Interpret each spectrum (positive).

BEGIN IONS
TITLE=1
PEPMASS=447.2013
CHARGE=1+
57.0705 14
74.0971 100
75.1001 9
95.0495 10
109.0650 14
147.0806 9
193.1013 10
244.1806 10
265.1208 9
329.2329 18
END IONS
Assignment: Best ion formula, uncertain: C24H31O8+. This scan alone may not settle the call. Some main peaks are unassigned, so the spectrum may be mixed. Eluted at 5.8 min.

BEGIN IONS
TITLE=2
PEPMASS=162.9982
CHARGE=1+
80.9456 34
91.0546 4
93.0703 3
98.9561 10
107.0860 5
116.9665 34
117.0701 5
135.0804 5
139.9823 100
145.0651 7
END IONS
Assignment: Reads as inorganic or metal-containing ion. This scan alone may not settle the call. Eluted at 5.8 min.

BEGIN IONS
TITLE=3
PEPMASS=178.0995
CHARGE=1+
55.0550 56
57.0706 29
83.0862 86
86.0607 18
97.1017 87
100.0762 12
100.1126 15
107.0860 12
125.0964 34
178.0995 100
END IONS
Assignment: C8H17ClNO+; most likely C8H16ClNO as [M+H]+. No structure assigned. Eluted at 5.8 min.
Ranked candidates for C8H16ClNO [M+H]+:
- 8-chlorooctanamide, NC(=O)CCCCCCCCl (34%)
- 3-chlorooctanamide, CCCCCC(Cl)CC(N)=O (6%)
- something else (60%)
Peak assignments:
- 55.0550 C4H7+ (C4H10ClNO lost)
- 57.0706 C4H9+ (C4H8ClNO lost)
- 83.0862 C6H11+ (C2H6ClNO lost)
- 86.0607 C4H8NO+ (C4H9Cl lost)
- 97.1017 C7H13+ (CH4ClNO lost)
- 100.0762 C5H10NO+ (C3H7Cl lost)
- 100.1126 C6H14N+ (C2H3ClO lost)
- 178.0995 precursor

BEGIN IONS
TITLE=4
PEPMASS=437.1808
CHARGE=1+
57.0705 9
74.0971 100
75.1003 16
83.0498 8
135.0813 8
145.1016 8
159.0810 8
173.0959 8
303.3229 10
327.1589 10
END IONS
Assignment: Best ion formula, uncertain: C22H29O9+. Some main peaks are unassigned, so the spectrum may be mixed. Eluted at 5.9 min.

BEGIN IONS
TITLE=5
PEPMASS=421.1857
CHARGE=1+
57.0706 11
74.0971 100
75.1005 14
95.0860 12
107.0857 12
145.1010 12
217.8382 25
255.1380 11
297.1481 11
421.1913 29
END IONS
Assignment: Best ion formula, uncertain: C22H29O8+. Some main peaks are unassigned, so the spectrum may be mixed. Eluted at 5.9 min.

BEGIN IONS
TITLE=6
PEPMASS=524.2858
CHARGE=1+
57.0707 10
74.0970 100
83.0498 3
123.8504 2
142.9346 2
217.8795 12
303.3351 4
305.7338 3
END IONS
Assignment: By mass alone: 74.0970 C4H12N+. Candidate ion formulas, none certain: C27H42NO9+ (47% of fragment height). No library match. Eluted at 6.0 min.

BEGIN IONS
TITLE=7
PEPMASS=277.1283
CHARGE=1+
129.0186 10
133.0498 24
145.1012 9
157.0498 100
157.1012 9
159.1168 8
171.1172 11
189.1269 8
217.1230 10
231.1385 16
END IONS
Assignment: [M+H]+ of C12H20O7; best candidate, uncertain: Triethyl citrate, CCOC(=O)CC(O)(CC(=O)OCC)C(=O)OCC. Eluted at 6.0 min.
Ranked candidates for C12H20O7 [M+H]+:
- Triethyl citrate, CCOC(=O)CC(O)(CC(=O)OCC)C(=O)OCC (61%)
- something else (39%)
Peak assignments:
- 129.0186 C5H5O4+ (C7H16O3 lost)
- 133.0498 C5H9O4+ (C7H12O3 lost)
- 145.1012 C11H13+ (CH8O7 lost)
- 157.0498 C7H9O4+ (C5H12O3 lost)

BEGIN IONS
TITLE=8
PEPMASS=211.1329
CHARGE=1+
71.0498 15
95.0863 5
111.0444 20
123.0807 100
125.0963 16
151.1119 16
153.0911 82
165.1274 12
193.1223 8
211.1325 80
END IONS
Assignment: C12H19O3+; most likely C12H18O3 as [M+H]+. No structure assigned. Eluted at 6.0 min.
Peak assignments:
- 71.0498 C4H7O+ (C8H12O2 lost)
- 95.0863 C7H11+ (C5H8O3 lost)
- 111.0444 C6H7O2+ (C6H12O lost)
- 123.0807 C8H11O+ (C4H8O2 lost)
- 125.0963 C8H13O+ (C4H6O2 lost)
- 151.1119 C10H15O+ (C2H4O2 lost)
- 153.0911 C9H13O2+ (C3H6O lost)
- 165.1274 C11H17O+ (CH2O2 lost)
- 193.1223 C12H17O2+ (H2O lost)
- 211.1325 precursor

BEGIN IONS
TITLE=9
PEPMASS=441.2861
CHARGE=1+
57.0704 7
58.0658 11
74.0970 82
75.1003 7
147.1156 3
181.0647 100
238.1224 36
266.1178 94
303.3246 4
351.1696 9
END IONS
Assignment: By mass alone: 74.0970 C4H12N+, 58.0658 C3H8N+, 57.0704 C4H9+. No formula scored well. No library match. Eluted at 6.1 min.

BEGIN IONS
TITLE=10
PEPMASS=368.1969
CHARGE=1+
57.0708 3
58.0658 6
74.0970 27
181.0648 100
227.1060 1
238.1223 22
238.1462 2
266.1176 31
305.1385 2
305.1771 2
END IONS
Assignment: Best ion formula, uncertain: C21H26N3O3+. Eluted at 6.1 min.
Peak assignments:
- 58.0658 C3H8N+
- 74.0970 C4H12N+
- 181.0648 C13H9O+ (C8H17N3O2 lost)
- 266.1176 C17H16NO2+ (C4H10N2O lost)

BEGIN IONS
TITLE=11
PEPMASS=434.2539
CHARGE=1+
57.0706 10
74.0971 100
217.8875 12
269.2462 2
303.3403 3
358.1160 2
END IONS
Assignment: By mass alone: 74.0971 C4H12N+. Candidate ion formulas, none certain: C24H36NO6+ (47% of fragment height). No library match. Eluted at 6.2 min.

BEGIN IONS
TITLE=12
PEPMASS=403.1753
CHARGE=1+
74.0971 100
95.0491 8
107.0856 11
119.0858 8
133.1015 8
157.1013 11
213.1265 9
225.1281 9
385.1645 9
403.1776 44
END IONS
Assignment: C22H27O7+; most likely C22H26O7 as [M+H]+. No structure assigned. Some main peaks are unassigned, so the spectrum may be mixed. Eluted at 6.2 min.

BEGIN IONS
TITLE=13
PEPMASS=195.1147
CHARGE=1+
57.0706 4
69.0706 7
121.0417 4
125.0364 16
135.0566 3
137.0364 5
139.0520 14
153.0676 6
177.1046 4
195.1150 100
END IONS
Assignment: Tentatively Octylphosphonic acid, CCCCCCCCP(=O)(O)O or a related isomer (C8H19O3P, [M+H]+). Likely class: Organic phosphonic acids and derivatives. Eluted at 6.3 min.
Ranked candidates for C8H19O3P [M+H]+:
- Octylphosphonic acid, CCCCCCCCP(=O)(O)O (28%)
- something else (72%)
Peak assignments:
- 57.0706 C4H9+ (C4H11O3P lost)
- 69.0706 C5H9+ (C3H11O3P lost)
- 125.0364 C3H10O3P+ (C5H10 lost)
- 137.0364 C4H10O3P+ (C4H10 lost)
- 139.0520 C4H12O3P+ (C4H8 lost)
- 153.0676 C5H14O3P+ (C3H6 lost)
- 195.1150 precursor

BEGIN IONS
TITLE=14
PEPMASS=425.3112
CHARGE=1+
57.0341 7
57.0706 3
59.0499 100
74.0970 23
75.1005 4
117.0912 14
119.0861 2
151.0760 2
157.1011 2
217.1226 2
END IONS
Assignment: Tentatively CC(O)COCC(C)OCC(C)OCC(C)OCC(C)OCC(C)OCC(C)O or a related isomer (C21H44O8, [M+H]+). Likely class: Organooxygen compounds. Eluted at 6.3 min.
Ranked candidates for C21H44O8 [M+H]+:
- PPG (7), CC(O)COC(C)COC(C)COC(C)COC(C)COC(C)COC(C)CO (30%)
- CC(O)COCC(C)OCC(C)OCC(C)OCC(C)OCC(C)OCC(C)O (4%)
- something else (66%)
Peak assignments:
- 57.0341 C3H5O+
- 59.0499 C3H7O+
- 117.0912 C6H13O2+

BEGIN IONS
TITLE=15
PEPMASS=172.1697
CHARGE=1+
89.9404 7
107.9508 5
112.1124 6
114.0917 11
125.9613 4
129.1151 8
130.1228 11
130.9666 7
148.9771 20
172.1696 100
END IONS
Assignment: Composition C10H22NO+; not identified further. Eluted at 6.3 min.

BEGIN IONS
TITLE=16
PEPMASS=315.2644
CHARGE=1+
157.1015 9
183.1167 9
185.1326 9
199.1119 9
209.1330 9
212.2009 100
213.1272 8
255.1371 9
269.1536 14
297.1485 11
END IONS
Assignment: C17H35N2O3+; most likely C17H34N2O3 as [M+H]+. No structure assigned. Eluted at 6.3 min.
Ranked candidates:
- 2-[3-(decanoylamino)propyl-dimethylazaniumyl]acetate, CCCCCCCCCC(=O)NCCC[N+](C)(C)CC(=O)[O-] as [M+H]+ (15%)
- carboxymethyl-[3-(decanoylamino)propyl]-dimethylazanium, CCCCCCCCCC(=O)NCCC[N+](C)(C)CC(=O)O as [M]+ (8%)
- something else (77%)
Peak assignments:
- 157.1015 C12H13+ (C5H22N2O3 lost)
- 212.2009 C13H26NO+ (C4H9NO2 lost)

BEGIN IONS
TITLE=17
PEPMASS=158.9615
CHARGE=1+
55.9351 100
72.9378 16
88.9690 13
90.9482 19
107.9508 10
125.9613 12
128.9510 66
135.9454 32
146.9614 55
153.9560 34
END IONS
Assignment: Reads as inorganic or metal-containing ion. Eluted at 6.3 min.

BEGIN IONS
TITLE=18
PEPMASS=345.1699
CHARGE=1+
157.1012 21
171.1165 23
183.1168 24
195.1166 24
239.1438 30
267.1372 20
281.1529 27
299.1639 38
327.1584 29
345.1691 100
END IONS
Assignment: Composition C20H25O5+; not identified further. This scan alone may not settle the call. Eluted at 6.4 min.
Peak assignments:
- 157.1012 C12H13+ (C8H12O5 lost)
- 171.1165 C13H15+ (C7H10O5 lost)
- 183.1168 C14H15+ (C6H10O5 lost)
- 195.1166 C15H15+ (C5H10O5 lost)
- 239.1438 C17H19O+ (C3H6O4 lost)
- 345.1691 precursor

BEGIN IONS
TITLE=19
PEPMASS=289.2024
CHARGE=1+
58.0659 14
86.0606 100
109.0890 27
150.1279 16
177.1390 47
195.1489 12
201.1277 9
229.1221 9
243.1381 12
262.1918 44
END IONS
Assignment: Precursor loses HCN to 262.1918. By mass alone: 150.1279 C10H16N+, 86.0606 C4H8NO+. Candidate ion formulas, none certain: C16H25N4O+ (69% of fragment height). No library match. Eluted at 6.4 min.

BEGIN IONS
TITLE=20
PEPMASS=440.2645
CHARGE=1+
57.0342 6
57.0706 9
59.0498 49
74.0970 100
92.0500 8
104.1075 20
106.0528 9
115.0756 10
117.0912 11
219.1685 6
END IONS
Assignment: Candidate ion formulas, none certain: C23H38NO7+ (70% of fragment height). If C23H38NO7+: main product ions: 117.0912 C6H13O2+, 115.0756 C6H11O2+, 59.0498 C3H7O+, 57.0706 C4H9+, 57.0342 C3H5O+. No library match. Eluted at 6.5 min.

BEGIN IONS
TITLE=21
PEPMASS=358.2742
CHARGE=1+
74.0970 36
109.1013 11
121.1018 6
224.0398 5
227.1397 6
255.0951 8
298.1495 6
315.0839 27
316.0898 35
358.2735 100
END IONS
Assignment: Composition C23H36NO2+; not identified further. This scan alone may not settle the call. Eluted at 6.5 min.

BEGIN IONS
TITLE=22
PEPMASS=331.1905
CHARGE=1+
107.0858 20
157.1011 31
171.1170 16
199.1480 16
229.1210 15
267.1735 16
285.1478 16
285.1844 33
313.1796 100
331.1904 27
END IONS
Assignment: Composition C20H27O4+; not identified further. Eluted at 6.5 min.

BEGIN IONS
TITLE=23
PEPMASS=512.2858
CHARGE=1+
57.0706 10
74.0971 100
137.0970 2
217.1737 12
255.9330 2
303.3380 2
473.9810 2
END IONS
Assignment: By mass alone: 74.0971 C4H12N+. Candidate ion formulas, none certain: C26H42NO9+ (51% of fragment height). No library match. Eluted at 6.5 min.

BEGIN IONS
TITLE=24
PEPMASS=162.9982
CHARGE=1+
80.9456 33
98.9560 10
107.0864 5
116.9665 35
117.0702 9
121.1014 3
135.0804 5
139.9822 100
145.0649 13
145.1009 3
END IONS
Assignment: Reads as inorganic or metal-containing ion. Eluted at 6.5 min.

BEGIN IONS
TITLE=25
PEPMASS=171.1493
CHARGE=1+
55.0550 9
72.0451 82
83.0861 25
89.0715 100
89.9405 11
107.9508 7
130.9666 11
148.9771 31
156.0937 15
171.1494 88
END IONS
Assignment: [M+H]+ of C9H18N2O; best candidate, uncertain: 3-Cyclohexyl-1,1-dimethylurea, CN(C)C(=O)NC1CCCCC1. Eluted at 6.5 min.
Ranked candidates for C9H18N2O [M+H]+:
- 3-Cyclohexyl-1,1-dimethylurea, CN(C)C(=O)NC1CCCCC1 (55%)
- something else (45%)
Peak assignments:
- 55.0550 C4H7+ (C5H12N2O lost)
- 72.0451 C3H6NO+ (C6H13N lost)
- 83.0861 C6H11+ (C3H8N2O lost)
- 89.0715 C3H9N2O+ (C6H10 lost)
- 171.1494 precursor

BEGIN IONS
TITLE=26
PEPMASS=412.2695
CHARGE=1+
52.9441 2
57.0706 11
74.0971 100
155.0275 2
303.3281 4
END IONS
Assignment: Best ion formula, uncertain: C22H38NO6+. Eluted at 6.6 min.
Peak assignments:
- 57.0706 C4H9+
- 74.0971 C4H12N+

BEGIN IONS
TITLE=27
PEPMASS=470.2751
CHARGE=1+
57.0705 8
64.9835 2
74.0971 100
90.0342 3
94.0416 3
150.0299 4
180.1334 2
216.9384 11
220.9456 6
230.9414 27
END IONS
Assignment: By mass alone: 74.0971 C4H12N+, 57.0705 C4H9+. Candidate ion formulas, none certain: C24H40NO8+ (49% of fragment height). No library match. Eluted at 6.6 min.

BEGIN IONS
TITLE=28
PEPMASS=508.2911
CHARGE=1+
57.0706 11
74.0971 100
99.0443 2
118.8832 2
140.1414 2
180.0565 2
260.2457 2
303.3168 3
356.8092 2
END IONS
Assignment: Best ion formula, uncertain: C27H42NO8+. This scan alone may not settle the call. Eluted at 6.7 min.
Ranked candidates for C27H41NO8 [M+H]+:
- CCCCCC(=O)OC(Cc1ccc(OC(=O)C(C)C)c(OC(=O)C(C)C)c1)(NC(C)CC)C(=O)O (8%)
- CCC(C)NC(Cc1ccc(OC(=O)C(C)C)c(OC(=O)C(C)C)c1)(OC(=O)CC(C)(C)C)C(=O)O (4%)
- CCCC(=O)OC(Cc1ccc(OC(=O)C(C)CC)c(OC(=O)C(C)CC)c1)(NC(C)CC)C(=O)O (3%)
- CCCC(=O)OC(Cc1ccc(OC(=O)CC(C)C)c(OC(=O)CC(C)C)c1)(NC(C)CC)C(=O)O (3%)
- something else (82%)
Peak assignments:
- 57.0706 C4H9+
- 74.0971 C4H12N+

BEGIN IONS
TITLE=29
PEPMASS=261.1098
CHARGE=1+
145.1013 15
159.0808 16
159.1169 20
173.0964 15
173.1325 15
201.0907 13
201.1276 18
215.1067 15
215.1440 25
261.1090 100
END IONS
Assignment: By mass alone: 145.1013 C11H13+. No formula scored well. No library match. Eluted at 6.7 min.

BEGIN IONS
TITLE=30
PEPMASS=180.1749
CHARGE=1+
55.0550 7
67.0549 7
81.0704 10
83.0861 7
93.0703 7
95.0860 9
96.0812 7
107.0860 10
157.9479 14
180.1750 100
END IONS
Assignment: Composition C12H22N+; not identified further. Eluted at 6.8 min.
Peak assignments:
- 55.0550 C4H7+ (C8H15N lost)
- 67.0549 C5H7+ (C7H15N lost)
- 81.0704 C6H9+ (C6H13N lost)
- 83.0861 C6H11+ (C6H11N lost)
- 93.0703 C7H9+ (C5H13N lost)
- 95.0860 C7H11+ (C5H11N lost)
- 96.0812 C6H10N+ (C6H12 lost)
- 107.0860 C8H11+ (C4H11N lost)
- 180.1750 precursor

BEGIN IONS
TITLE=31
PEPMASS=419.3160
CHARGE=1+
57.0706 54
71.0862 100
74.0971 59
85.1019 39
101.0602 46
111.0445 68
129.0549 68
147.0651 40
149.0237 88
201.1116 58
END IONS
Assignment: C26H43O4+; most likely C26H42O4 as [M+H]+. No structure assigned. Eluted at 6.8 min.
Peak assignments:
- 57.0706 C4H9+
- 71.0862 C5H11+
- 85.1019 C6H13+
- 101.0602 C5H9O2+
- 111.0445 C6H7O2+
- 129.0549 C6H9O3+
- 147.0651 C6H11O4+
- 149.0237 C8H5O3+

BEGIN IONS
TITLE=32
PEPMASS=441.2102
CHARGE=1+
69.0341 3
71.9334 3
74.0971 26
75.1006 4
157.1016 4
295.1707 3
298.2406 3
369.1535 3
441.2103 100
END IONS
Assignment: Best ion formula, uncertain: C20H34NaO9+. Another ion of the same compound would help confirm this. Eluted at 6.8 min.

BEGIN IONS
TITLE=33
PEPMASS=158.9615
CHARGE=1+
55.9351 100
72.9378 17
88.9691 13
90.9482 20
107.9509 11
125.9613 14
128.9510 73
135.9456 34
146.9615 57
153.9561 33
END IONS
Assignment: Reads as inorganic or metal-containing ion. Eluted at 6.8 min.

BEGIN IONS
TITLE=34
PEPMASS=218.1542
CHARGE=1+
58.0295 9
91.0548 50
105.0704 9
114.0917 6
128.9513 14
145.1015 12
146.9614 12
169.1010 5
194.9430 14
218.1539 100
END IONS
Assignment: C14H20NO+; most likely C14H19NO as [M+H]+. No structure assigned. Eluted at 6.9 min.
Peak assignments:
- 58.0295 C2H4NO+ (C12H16 lost)
- 91.0548 C7H7+ (C7H13NO lost)
- 105.0704 C8H9+ (C6H11NO lost)
- 114.0917 C6H12NO+ (C8H8 lost)
- 145.1015 C11H13+ (C3H7NO lost)
- 169.1010 C13H13+ (CH7NO lost)
- 218.1539 precursor

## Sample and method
Source given for the study: environmental samples
Mass spectrometer: Q Exactive HF
Preparation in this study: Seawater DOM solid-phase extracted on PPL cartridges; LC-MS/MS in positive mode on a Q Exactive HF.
Method: LC-MS/MS positive mode, Q Exactive HF
Material: seawater dissolved organic matter
Setting: ocean cast 43
Extract: PPL solid-phase extraction
Project: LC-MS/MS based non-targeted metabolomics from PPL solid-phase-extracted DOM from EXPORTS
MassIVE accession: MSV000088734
